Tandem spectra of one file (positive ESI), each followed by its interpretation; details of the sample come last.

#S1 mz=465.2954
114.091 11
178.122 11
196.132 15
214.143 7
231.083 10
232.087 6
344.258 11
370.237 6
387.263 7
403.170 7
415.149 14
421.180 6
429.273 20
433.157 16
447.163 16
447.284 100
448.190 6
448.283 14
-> Mass differences fit H2O to 447.284, 2 H2O to 429.273. Tentative formulas, best first: C25H41N2O6+ (59% of fragment height). Under C25H41N2O6+: assigned ions: 447.284 C25H39N2O5+, 429.273 C25H37N2O4+, 387.263 C23H35N2O3+, 370.237 C23H32NO3+, 344.258 C22H34NO2+, 214.143 C11H20NO3+, 196.132 C11H18NO2+, 178.122 C11H16NO+, 114.091 C6H12NO+. It comes off at 270 s.

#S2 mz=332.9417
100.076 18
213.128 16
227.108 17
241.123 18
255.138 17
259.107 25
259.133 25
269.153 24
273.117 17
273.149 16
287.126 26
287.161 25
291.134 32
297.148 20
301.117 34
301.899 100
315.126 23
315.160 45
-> Mass differences fit CH5N to 301.899. By mass alone: 100.076 C5H10NO+. It comes off at 312 s.

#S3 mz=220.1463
69.069 4 C5H9+
83.085 8 C6H11+
93.069 2 C7H9+
95.085 2 C7H11+
97.064 3 C6H9O+
100.075 4 C5H10NO+
107.085 3 C8H11+
109.101 3 C8H13+
111.080 4 C7H11O+
114.091 6 C6H12NO+
121.101 2
125.096 2
125.132 2 C9H17+ loss of C2H6ClNO
128.107 4 C7H14NO+ loss of C4H9Cl
149.132 21
167.142 13
184.169 15 C11H22NO+ loss of HCl
220.145 100 C11H23ClNO+ (precursor)
-> Tentative composition C11H23ClNO+. (p = 0.78). It comes off at 491 s.

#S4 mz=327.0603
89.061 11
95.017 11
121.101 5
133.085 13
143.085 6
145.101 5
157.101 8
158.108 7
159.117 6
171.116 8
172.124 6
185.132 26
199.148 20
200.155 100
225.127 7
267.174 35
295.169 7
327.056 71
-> By mass alone: 171.116 C13H15+, 133.085 C6H13O3+, 121.101 C9H13+. It comes off at 581 s.

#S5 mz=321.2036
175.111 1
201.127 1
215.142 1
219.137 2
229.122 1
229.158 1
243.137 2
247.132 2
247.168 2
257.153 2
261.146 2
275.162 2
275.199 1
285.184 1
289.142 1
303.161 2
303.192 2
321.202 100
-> Tentative composition C17H30NaO4+. Another ion of the same compound would help confirm this. It comes off at 484 s.

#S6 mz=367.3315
93.069 1
135.079 1
145.100 1
147.079 1
147.116 1
183.185 8 C11H23N2+
201.091 1
203.107 1
239.143 1
293.190 1
307.166 2
321.183 1
339.150 2
339.195 2
349.180 2
349.211 3
349.320 43 C22H41N2O+ loss of H2O
367.330 100 C22H43N2O2+ (precursor)
-> Tentative composition C22H43N2O2+. (p = 0.83). It comes off at 504 s.

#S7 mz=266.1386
111.044 2 C6H7O2+
124.075 4 C7H10NO+
192.101 1 C11H14NO2+ loss of C3H6O2
202.084 1
204.100 1 C12H14NO2+ loss of C2H6O2
206.081 1 C11H12NO3+ loss of C3H8O
220.095 3
221.128 1
222.111 1 C12H16NO3+ loss of C2H4O
234.077 1
234.112 2 C13H16NO3+ loss of CH4O
238.106 1 C12H16NO4+ loss of C2H4
248.090 7
248.127 7 C14H18NO3+ loss of H2O
248.161 1
249.086 2
249.122 1
266.137 100 C14H20NO4+ (precursor)
-> Tentative composition C14H20NO4+. (p = 0.84). It comes off at 130 s.

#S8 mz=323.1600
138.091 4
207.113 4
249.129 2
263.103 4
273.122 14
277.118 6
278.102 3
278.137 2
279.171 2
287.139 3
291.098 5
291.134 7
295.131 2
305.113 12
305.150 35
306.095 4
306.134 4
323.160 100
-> Tentative composition C16H23N2O5+. It comes off at 186 s.

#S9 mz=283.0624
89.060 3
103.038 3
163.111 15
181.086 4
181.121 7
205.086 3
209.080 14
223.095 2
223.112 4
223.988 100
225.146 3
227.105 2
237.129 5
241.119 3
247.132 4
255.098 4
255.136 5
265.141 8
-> Mass differences fit C3H9N to 223.988. By mass alone: 163.111 C11H15O+. It comes off at 269 s.

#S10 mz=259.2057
125.095 1 C8H13O+
133.101 2 C10H13+
161.095 2 C11H13O+ loss of C7H14
161.132 2 C12H17+ loss of C6H10O
175.111 33 C12H15O+ loss of C6H12
185.132 2 C14H17+ loss of C4H10O
189.127 2 C13H17O+ loss of C5H10
199.147 1
203.106 3
203.141 2
215.180 1
217.122 2
217.158 1
241.122 1
241.158 2
241.194 3 C18H25+ loss of H2O
244.123 1
259.205 100 C18H27O+ (precursor)
-> Tentatively Tonalide, CC(=O)c1cc2c(cc1C)C(C)(C)C(C)CC2(C)C (C18H26O, [M+H]+). Class: Tetralins. (p = 0.57). It comes off at 618 s.
Chance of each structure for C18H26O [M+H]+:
Tonalide, CC(=O)c1cc2c(cc1C)C(C)(C)C(C)CC2(C)C: 57%
traseolide, CC(=O)c1cc2c(cc1C)C(C)(C)C(C)C2C(C)C: 11%
1-(1,3,3,6-tetramethyl-1-propan-2-yl-2H-inden-5-yl)ethanone, CC(=O)c1cc2c(cc1C)C(C)(C(C)C)CC2(C)C: 4%
other: 28%

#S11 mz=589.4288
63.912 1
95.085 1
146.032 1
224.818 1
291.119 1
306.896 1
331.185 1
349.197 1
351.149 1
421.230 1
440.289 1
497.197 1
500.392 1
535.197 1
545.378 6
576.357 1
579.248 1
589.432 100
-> By mass alone: 95.085 C7H11+. It comes off at 637 s.

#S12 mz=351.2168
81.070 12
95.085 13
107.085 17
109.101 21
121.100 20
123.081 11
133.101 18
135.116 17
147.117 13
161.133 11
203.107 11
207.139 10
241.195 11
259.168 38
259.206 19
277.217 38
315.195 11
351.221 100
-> Mass differences fit 2 H2O to 315.195, C2H2O3 to 277.217. By mass alone: 135.116 C10H15+, 133.101 C10H13+, 121.100 C9H13+, 109.101 C8H13+, 107.085 C8H11+, 95.085 C7H11+, 81.070 C6H9+. It comes off at 528 s.

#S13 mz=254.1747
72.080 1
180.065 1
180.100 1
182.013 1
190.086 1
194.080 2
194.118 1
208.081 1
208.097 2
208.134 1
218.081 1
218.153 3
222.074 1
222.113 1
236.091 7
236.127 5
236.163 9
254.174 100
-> Tentative composition C14H24NO3+. It comes off at 185 s.

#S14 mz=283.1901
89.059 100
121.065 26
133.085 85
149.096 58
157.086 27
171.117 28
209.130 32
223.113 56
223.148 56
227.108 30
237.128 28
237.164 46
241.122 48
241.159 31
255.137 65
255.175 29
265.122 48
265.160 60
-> Tentative composition C16H27O4+. It comes off at 494 s.

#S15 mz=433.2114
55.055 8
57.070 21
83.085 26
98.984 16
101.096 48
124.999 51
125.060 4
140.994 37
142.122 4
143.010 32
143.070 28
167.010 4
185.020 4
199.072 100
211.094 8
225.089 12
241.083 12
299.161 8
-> By mass alone: 143.070 C7H11O3+, 101.096 C6H13O+, 83.085 C6H11+. It comes off at 602 s.

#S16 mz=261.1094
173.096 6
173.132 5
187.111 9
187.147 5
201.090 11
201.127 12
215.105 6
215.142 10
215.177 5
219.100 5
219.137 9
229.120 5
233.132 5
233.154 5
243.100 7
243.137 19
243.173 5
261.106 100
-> Tentative composition C13H18NaO4+. The call may need more than this one scan. It comes off at 444 s.

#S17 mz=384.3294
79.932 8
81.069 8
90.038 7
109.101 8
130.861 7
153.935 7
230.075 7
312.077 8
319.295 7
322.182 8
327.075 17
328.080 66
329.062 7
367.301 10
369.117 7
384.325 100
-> Mass differences fit NH3 to 367.301. By mass alone: 109.101 C8H13+, 81.069 C6H9+. It comes off at 670 s.

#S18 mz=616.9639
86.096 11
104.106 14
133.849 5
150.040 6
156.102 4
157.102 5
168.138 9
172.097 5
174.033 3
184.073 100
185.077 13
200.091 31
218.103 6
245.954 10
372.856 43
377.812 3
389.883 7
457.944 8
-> By mass alone: 104.106 C5H14NO+, 86.096 C5H12N+. It comes off at 406 s.

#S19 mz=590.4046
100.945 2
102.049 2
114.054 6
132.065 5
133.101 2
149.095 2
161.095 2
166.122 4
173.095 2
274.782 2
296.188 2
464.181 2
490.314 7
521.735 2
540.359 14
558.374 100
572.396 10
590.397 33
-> Ion formula C34H56NO7+; adduct and structure open. It comes off at 416 s.

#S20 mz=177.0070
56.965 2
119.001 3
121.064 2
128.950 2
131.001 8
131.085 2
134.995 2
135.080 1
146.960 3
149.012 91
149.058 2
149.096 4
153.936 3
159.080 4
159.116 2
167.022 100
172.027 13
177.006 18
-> Likely metal adduct ion. (p = 0.89). It comes off at 900 s.

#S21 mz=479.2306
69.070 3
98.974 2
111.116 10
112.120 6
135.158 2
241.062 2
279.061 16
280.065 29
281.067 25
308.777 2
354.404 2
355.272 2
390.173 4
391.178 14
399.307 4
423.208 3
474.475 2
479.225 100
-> Tentative composition C27H34NaO6+. The selected precursor is its M+2 isotope peak. It comes off at 625 s.

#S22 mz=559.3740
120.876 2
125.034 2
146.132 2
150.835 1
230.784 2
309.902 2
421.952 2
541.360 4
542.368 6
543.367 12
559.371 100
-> Tentative composition C32H51N2O6+. A better scan would help confirm this. It comes off at 405 s.

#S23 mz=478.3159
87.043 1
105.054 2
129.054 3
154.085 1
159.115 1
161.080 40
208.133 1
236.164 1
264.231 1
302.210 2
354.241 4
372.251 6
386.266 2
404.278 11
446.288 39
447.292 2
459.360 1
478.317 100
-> Mass differences fit CH4O to 446.288. Tentative formulas, best first: C27H44NO6+ (79% of fragment height). Under C27H44NO6+: peaks explained: 446.288 C26H40NO5+, 404.278 C24H38NO4+, 372.251 C23H34NO3+, 302.210 C19H28NO2+, 161.080 C7H13O4+, 129.054 C6H9O3+, 105.054 C4H9O3+. It comes off at 325 s.

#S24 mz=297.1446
120.080 13 C8H10N+
141.102 4 C7H13N2O+
198.159 3
207.114 2
223.109 2
235.144 3 C13H19N2O2+ loss of CH2O3
251.103 4
251.138 2 C13H19N2O3+ loss of CH2O2
252.086 3 C12H14NO5+ loss of C2H7N
253.118 3 C12H17N2O4+ loss of C2H4O
261.087 2
261.124 2
265.119 2
279.098 10
279.133 15 C14H19N2O4+ loss of H2O
280.081 2
280.116 2
297.145 100 C14H21N2O5+ (precursor)
-> Tentative composition C14H21N2O5+. (p = 0.63). It comes off at 108 s.

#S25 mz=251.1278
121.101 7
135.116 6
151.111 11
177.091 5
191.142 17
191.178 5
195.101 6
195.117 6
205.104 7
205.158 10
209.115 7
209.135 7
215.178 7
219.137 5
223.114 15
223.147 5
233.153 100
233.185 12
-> Tentative composition C14H19O4+. Another ion of the same compound would help confirm this. It comes off at 543 s.

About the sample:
Source given for the study: environmental samples
Instrument: LTQ Orbitrap Elite
Extract: PPL solid-phase extraction
Material: seawater or river water
Method: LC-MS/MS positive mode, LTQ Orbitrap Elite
Latitude and longitude as deposited: 32.87 N, 117.26 W
Setting: pier ocean water
Study: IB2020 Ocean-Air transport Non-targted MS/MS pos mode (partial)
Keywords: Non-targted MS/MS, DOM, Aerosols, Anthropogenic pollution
